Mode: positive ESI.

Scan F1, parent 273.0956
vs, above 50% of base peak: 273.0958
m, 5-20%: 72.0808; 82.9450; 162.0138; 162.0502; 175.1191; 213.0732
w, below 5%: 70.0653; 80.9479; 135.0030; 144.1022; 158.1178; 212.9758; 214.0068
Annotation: Neutral losses: H3PO4 to 175.1191. Fragments with one fitting formula: 72.0808 C4H10N+, 70.0653 C4H8N+. Often a marker: 70.0653 (proline immonium); isomers are possible. tR 0.4 min.

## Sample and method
Organism or sample type: Baboon
MS platform: Q Exactive
Study design: Untargeted LC-MS/MS profiling of baboon blood samples run in positive mode with a pooled QC.
Preparation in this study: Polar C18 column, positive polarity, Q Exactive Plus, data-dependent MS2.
Method: Polar C18, positive polarity, Q Exactive Plus, ddMS2
Material: blood
Project: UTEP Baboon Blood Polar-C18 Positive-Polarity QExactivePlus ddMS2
